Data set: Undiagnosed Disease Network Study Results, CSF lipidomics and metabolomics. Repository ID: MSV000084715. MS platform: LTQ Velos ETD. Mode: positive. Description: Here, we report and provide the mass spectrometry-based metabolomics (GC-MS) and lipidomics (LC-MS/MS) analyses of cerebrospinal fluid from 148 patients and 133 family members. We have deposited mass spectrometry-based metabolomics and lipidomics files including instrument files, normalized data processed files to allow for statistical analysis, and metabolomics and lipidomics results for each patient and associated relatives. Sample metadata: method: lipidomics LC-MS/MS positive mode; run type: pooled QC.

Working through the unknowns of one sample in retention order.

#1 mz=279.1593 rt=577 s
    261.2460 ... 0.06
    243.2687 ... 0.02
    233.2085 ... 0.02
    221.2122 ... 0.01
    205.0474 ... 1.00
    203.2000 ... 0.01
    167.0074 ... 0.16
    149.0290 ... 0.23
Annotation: Composition C16H23O4+; not identified further. A better scan would help confirm this. Much of the strong signal is not assigned to this ion.

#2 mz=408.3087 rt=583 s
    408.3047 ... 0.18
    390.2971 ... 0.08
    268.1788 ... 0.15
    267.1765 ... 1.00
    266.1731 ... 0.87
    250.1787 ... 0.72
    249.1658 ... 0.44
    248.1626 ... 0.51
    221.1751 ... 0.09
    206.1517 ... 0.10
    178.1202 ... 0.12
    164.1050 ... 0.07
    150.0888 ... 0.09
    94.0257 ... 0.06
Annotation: Tentative composition C22H43NNaO4+. Another ion of the same compound would help confirm this. Confidence 0.72.

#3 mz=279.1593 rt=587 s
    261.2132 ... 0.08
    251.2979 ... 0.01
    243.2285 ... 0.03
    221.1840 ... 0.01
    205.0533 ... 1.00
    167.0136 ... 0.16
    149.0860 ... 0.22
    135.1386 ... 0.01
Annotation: Composition C16H23O4+; not identified further. A better scan would help confirm this. Much of the strong signal is not assigned to this ion.

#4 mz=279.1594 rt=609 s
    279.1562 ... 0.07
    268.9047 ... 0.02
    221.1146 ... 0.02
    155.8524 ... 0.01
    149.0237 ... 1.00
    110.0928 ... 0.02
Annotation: Ion C16H23O4+, likely [M+H]+ of C16H22O4; structure open. Class: Benzene and substituted derivatives. Confidence 0.78.
Possible structures for C16H22O4 [M+H]+ (probability): Dibutyl phthalate, CCCCOC(=O)c1ccccc1C(=O)OCCCC (30%); Octyl hydrogen phthalate, CCCCCCCCOC(=O)c1ccccc1C(=O)O (7%); Diisobutyl phthalate, CC(C)COC(=O)c1ccccc1C(=O)OCC(C)C (7%); none of these (56%)

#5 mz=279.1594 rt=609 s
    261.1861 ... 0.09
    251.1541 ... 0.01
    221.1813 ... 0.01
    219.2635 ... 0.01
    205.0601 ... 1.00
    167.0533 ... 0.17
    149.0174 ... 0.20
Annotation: Composition C16H23O4+; not identified further. A better scan would help confirm this. Much of the strong signal is not assigned to this ion.

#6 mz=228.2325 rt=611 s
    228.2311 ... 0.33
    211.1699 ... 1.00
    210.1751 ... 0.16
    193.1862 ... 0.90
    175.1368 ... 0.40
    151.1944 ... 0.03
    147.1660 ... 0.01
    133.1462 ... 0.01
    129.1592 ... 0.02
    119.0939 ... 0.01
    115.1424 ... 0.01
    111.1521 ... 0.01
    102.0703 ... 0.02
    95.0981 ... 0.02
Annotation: Tentative composition C14H30NO+. A better scan would help confirm this. Much of the strong signal is not assigned to this ion.

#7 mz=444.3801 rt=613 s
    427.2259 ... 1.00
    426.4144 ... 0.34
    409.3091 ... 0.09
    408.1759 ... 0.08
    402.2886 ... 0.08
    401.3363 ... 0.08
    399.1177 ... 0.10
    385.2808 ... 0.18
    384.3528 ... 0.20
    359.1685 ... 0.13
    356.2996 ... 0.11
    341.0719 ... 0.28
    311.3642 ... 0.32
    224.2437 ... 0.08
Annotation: Reads as siloxane background ion. A better scan would help confirm this. Confidence 0.93.

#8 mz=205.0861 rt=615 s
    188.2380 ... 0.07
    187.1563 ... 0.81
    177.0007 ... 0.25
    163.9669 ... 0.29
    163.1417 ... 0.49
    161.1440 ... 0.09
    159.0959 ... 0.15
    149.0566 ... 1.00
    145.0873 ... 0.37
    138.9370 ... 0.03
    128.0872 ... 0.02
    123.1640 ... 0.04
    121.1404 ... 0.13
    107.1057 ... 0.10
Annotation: Tentative composition C12H13O3+. A better scan would help confirm this. Much of the strong signal is not assigned to this ion.

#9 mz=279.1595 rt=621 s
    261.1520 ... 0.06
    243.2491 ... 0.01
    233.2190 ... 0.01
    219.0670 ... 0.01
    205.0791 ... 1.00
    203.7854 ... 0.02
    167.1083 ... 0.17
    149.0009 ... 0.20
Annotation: Composition C16H23O4+; not identified further. A better scan would help confirm this. Much of the strong signal is not assigned to this ion.

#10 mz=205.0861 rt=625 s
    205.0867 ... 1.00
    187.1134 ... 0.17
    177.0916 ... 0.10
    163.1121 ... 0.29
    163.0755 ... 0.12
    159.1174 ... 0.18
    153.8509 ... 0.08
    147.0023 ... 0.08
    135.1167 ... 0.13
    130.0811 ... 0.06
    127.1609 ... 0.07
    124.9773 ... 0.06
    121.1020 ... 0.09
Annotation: Losses from the precursor: CO to 177.0916, C2H2O to 163.0755. Tentative composition C12H13O3+. A better scan would help confirm this.

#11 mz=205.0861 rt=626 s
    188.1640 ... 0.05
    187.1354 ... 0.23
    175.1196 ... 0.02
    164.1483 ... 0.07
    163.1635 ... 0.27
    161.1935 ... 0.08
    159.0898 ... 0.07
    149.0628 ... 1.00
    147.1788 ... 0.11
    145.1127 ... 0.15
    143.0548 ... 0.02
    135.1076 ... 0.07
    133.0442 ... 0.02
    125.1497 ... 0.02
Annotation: Tentative composition C12H13O3+. A better scan would help confirm this. Much of the strong signal is not assigned to this ion.

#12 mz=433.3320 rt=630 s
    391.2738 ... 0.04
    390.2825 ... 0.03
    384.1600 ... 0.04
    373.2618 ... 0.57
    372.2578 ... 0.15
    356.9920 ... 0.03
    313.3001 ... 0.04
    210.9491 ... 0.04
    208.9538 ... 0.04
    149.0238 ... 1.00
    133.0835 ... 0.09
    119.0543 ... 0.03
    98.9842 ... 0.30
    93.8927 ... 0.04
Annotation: Tentative composition C27H45O4+.

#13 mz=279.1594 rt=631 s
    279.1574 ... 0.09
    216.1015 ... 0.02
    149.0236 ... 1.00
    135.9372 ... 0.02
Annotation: Ion C16H23O4+, likely [M+H]+ of C16H22O4; structure open. Class: Benzene and substituted derivatives. Confidence 0.78.
Possible structures for C16H22O4 [M+H]+ (probability): Dibutyl phthalate, CCCCOC(=O)c1ccccc1C(=O)OCCCC (30%); Diisobutyl phthalate, CC(C)COC(=O)c1ccccc1C(=O)OCC(C)C (7%); Octyl hydrogen phthalate, CCCCCCCCOC(=O)c1ccccc1C(=O)O (6%); none of these (57%)

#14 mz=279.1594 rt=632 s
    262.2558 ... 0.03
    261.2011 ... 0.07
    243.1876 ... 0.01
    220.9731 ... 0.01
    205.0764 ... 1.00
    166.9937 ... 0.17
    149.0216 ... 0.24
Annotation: Composition C16H23O4+; not identified further. A better scan would help confirm this. Much of the strong signal is not assigned to this ion.

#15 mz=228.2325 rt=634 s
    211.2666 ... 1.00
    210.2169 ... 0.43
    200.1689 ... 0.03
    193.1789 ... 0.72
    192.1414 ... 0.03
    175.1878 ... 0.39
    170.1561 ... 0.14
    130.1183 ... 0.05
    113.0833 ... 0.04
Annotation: Tentative composition C14H30NO+. A better scan would help confirm this.

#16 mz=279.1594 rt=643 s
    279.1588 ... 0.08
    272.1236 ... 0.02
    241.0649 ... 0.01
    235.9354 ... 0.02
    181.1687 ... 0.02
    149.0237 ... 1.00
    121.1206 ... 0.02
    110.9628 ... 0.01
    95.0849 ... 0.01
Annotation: Tentatively Dibutyl phthalate, CCCCOC(=O)c1ccccc1C(=O)OCCCC or a related isomer (C16H22O4, [M+H]+). Class: Benzene and substituted derivatives. Confidence 0.52.
Possible structures for C16H22O4 [M+H]+ (probability): Dibutyl phthalate, CCCCOC(=O)c1ccccc1C(=O)OCCCC (52%); Diisobutyl phthalate, CC(C)COC(=O)c1ccccc1C(=O)OCC(C)C (7%); Octyl hydrogen phthalate, CCCCCCCCOC(=O)c1ccccc1C(=O)O (4%); none of these (37%)

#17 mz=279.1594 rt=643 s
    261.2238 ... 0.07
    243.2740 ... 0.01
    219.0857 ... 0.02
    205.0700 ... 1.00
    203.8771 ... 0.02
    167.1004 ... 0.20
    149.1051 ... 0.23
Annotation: Composition C16H23O4+; not identified further. A better scan would help confirm this. Much of the strong signal is not assigned to this ion.

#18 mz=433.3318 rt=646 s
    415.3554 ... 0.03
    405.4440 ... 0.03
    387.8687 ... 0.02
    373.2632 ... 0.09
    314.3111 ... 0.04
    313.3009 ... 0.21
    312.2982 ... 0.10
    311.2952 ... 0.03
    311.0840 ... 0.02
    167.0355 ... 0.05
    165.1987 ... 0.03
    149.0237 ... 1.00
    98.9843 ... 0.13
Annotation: Candidate ion formulas, none certain: C27H45O4+ 0.09.

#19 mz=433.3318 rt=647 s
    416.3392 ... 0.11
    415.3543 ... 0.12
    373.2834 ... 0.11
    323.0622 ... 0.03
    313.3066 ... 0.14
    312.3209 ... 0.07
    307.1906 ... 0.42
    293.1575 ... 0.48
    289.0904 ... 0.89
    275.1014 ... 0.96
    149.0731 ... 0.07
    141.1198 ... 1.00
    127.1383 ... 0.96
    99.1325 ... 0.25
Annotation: Tentative composition C27H45O4+. A better scan would help confirm this. Much of the strong signal is not assigned to this ion.

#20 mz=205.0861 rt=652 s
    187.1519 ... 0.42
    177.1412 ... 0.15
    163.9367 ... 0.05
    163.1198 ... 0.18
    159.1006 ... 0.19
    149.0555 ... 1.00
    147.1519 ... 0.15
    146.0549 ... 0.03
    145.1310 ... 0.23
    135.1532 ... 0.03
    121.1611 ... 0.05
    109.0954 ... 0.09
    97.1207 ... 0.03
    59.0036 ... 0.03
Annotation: Tentative composition C12H13O3+. A better scan would help confirm this. Much of the strong signal is not assigned to this ion.

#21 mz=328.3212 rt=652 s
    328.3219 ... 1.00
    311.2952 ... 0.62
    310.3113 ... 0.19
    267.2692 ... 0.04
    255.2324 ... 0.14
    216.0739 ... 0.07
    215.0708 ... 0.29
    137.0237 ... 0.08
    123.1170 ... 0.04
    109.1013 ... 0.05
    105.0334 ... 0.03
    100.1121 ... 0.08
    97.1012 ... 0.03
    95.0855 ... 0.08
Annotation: Losses from the precursor: NH3 to 311.2952, H2O to 310.3113. Assigned ions: 311.2952 C20H39O2+, 310.3113 C20H40NO+, 255.2324 C16H31O2+, 100.1121 C6H14N+. Tentatively NAE 18:0, CCCCCCCCCCCCCCCCCC(=O)NCCO or a related isomer (C20H41NO2, [M+H]+). Class: Organonitrogen compounds. Confidence 0.67.
Possible structures for C20H41NO2 [M+H]+ (probability): NAE 18:0, CCCCCCCCCCCCCCCCCC(=O)NCCO (67%); none of these (33%)

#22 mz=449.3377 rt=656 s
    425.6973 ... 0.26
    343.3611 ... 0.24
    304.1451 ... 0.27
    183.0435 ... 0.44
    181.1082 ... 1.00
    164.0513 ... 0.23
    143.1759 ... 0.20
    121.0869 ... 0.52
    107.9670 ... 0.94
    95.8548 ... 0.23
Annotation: Tentative composition C26H45N2O4+. A better scan would help confirm this.

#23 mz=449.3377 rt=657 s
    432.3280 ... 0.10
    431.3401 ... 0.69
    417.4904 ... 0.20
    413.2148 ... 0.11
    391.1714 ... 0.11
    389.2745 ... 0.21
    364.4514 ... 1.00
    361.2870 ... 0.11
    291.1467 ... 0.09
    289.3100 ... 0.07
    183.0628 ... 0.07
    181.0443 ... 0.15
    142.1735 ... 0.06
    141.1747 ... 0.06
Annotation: Tentative composition C26H45N2O4+. A better scan would help confirm this. Much of the strong signal is not assigned to this ion.

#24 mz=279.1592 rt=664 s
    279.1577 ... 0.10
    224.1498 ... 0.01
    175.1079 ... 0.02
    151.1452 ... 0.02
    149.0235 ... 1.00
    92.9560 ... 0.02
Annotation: Ion C16H23O4+, likely [M+H]+ of C16H22O4; structure open. Class: Benzene and substituted derivatives. Confidence 0.79.
Possible structures for C16H22O4 [M+H]+ (probability): Dibutyl phthalate, CCCCOC(=O)c1ccccc1C(=O)OCCCC (30%); Octyl hydrogen phthalate, CCCCCCCCOC(=O)c1ccccc1C(=O)O (7%); Diisobutyl phthalate, CC(C)COC(=O)c1ccccc1C(=O)OCC(C)C (7%); none of these (56%)

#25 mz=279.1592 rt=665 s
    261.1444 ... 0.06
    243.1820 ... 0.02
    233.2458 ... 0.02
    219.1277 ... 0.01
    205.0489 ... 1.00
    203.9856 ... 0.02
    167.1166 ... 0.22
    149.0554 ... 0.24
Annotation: Composition C16H23O4+; not identified further. A better scan would help confirm this. Much of the strong signal is not assigned to this ion.

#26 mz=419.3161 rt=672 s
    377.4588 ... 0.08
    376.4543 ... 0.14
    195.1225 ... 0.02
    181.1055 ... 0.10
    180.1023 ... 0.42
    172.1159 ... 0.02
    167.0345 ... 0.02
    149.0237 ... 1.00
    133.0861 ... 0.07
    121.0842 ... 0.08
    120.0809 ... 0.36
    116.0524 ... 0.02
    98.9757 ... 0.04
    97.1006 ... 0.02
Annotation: By mass alone: 133.0861 C6H13O3+, 120.0809 C8H10N+. Commonly read as 120.0809 (phenylalanine immonium), though other structures fit.

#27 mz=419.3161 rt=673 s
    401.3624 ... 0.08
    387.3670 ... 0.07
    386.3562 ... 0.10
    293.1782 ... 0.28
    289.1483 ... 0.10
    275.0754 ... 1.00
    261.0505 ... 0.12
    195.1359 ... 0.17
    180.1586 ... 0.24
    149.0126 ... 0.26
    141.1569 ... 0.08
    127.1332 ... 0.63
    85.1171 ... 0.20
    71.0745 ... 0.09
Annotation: Composition C26H43O4+; not identified further. A better scan would help confirm this. Much of the strong signal is not assigned to this ion.

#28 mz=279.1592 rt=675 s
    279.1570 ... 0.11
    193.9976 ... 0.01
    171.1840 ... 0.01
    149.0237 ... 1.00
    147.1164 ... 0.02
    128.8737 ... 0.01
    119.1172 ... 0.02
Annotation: Tentatively Dibutyl phthalate, CCCCOC(=O)c1ccccc1C(=O)OCCCC or a related isomer (C16H22O4, [M+H]+). Class: Benzene and substituted derivatives. Confidence 0.52.
Possible structures for C16H22O4 [M+H]+ (probability): Dibutyl phthalate, CCCCOC(=O)c1ccccc1C(=O)OCCCC (52%); Octyl hydrogen phthalate, CCCCCCCCOC(=O)c1ccccc1C(=O)O (4%); Diisobutyl phthalate, CC(C)COC(=O)c1ccccc1C(=O)OCC(C)C (3%); none of these (41%)

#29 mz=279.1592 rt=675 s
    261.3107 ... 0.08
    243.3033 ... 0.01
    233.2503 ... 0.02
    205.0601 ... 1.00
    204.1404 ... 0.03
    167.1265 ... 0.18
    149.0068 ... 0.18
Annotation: Composition C16H23O4+; not identified further. A better scan would help confirm this. Much of the strong signal is not assigned to this ion.
